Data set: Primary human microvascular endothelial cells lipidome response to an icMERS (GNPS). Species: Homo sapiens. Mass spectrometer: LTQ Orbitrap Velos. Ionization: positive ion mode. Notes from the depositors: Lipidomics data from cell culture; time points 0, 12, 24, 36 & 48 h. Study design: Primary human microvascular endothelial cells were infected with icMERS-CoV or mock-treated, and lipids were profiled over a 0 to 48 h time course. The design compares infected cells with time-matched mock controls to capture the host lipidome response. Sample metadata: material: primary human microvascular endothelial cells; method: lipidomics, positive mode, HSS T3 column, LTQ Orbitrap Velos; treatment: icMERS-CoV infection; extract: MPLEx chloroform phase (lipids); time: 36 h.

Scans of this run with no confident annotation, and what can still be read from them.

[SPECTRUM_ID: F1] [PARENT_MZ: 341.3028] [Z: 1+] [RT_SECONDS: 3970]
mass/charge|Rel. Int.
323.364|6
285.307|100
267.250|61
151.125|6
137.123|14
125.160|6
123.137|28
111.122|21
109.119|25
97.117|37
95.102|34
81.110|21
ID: Best ion formula, uncertain: C21H41O3+. A better scan would help confirm this.

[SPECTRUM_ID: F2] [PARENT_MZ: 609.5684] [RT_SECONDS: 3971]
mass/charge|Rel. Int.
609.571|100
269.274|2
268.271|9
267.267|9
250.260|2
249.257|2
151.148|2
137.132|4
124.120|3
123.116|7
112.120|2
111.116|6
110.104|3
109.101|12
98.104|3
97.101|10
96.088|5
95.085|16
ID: Low-mass fragments fit 151.148 C11H19+, 137.132 C10H17+, 123.116 C9H15+, 111.116 C8H15+, 109.101 C8H13+, 97.101 C7H13+, 95.085 C7H11+. Tentative formulas, best first: C41H73N2O+ (score 0.11, explains 62%).

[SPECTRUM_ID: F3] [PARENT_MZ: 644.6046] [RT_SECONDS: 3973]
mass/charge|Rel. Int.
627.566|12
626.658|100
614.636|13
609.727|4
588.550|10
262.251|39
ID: Reads as inorganic or metal-containing ion.

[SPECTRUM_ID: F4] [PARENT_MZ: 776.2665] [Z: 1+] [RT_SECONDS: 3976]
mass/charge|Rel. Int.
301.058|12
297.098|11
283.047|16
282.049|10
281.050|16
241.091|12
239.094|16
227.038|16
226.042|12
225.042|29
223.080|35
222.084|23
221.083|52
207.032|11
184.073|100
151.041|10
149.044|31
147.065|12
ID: Reads as siloxane background ion. A better scan would help confirm this.

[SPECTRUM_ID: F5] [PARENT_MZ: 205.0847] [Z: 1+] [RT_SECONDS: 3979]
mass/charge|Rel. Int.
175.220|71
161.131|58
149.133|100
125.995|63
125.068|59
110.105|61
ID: Best ion formula, uncertain: C12H13O3+. A better scan would help confirm this.

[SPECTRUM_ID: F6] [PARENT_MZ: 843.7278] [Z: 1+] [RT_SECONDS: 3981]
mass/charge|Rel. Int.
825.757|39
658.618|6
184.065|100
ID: Likely the lipid SM 44:1;O2 (C49H99N2O6P, [M+H]+). A better scan would help confirm this.

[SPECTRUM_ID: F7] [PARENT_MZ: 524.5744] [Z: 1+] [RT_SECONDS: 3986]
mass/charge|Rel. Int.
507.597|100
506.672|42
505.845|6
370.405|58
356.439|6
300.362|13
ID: Best ion formula, uncertain: C35H74NO+. A better scan would help confirm this.

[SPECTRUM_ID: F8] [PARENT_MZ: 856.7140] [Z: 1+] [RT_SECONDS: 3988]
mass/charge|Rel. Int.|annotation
838.883|6|
715.708|100|C45H96O3P+ (loss of C5H3NO4)
184.044|63|
ID: Best ion formula, uncertain: C50H99NO7P+. A better scan would help confirm this.

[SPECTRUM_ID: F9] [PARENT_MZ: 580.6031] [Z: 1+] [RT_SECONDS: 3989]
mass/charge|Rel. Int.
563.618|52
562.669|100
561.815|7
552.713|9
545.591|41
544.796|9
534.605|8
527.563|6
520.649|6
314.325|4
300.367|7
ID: Reads as inorganic or metal-containing ion.

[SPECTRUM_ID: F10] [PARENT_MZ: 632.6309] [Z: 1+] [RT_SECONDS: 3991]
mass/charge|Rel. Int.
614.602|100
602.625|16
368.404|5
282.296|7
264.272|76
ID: Ion formula C42H82NO2+; adduct and structure open. A better scan would help confirm this.

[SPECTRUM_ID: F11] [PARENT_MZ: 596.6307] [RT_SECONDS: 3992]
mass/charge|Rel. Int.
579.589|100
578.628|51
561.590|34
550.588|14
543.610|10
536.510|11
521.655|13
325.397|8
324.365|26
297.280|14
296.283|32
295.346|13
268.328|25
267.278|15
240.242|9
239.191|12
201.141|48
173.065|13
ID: Best ion formula, uncertain: C39H82NO2+.

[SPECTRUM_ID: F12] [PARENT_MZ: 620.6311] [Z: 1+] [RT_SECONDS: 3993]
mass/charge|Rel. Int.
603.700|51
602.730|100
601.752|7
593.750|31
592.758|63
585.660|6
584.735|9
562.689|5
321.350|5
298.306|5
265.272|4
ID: Reads as inorganic or metal-containing ion. A better scan would help confirm this.

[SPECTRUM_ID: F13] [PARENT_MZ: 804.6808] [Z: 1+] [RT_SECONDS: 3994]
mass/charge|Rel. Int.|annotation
787.844|6|
786.928|7|
663.698|18|C45H91O2+ (loss of CH4NO5P)
619.657|5|
184.042|100|
ID: Best ion formula, uncertain: C46H95NO7P+. A better scan would help confirm this.

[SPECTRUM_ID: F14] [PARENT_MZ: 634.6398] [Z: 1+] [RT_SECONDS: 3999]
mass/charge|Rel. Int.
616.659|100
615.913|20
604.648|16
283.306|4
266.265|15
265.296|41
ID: Reads as inorganic or metal-containing ion. A better scan would help confirm this.

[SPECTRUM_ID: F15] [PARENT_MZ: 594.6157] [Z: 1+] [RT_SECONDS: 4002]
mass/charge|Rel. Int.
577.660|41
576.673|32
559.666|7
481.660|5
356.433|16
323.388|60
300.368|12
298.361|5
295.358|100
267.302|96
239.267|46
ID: Best ion formula, uncertain: C39H80NO2+. A better scan would help confirm this.
